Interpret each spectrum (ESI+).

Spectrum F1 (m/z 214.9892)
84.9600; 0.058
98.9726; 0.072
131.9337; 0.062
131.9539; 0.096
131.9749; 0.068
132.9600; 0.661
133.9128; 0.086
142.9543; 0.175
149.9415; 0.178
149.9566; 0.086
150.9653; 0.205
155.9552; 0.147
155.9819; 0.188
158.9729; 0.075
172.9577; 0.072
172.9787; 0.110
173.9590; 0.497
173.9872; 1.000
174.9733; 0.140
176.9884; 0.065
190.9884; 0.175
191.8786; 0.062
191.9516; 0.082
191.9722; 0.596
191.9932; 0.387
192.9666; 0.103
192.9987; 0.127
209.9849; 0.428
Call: Likely inorganic or metal-containing ion. Eluted at 896 s.

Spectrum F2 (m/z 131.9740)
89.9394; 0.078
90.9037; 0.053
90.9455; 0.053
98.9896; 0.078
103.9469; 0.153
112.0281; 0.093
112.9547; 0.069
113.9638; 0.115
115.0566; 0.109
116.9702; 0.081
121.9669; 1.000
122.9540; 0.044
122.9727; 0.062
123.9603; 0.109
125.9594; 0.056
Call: Likely inorganic or metal-containing ion. Eluted at 895 s.

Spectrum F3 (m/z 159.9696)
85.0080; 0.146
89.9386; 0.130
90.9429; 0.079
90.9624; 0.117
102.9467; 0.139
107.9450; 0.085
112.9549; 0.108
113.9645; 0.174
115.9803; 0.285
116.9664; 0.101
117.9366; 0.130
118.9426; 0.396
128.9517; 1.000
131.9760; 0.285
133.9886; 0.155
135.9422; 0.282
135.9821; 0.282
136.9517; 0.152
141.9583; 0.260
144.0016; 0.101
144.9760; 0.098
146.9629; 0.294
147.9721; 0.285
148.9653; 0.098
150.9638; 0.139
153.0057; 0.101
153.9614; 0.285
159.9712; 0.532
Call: Likely inorganic or metal-containing ion. This scan alone may not settle the call. Eluted at 894 s.

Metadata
Species: Citrus sinensis
Mass spectrometer: maXis 4G
Material: leaf
Strain: Valencia orange
Extract: ethanol
Data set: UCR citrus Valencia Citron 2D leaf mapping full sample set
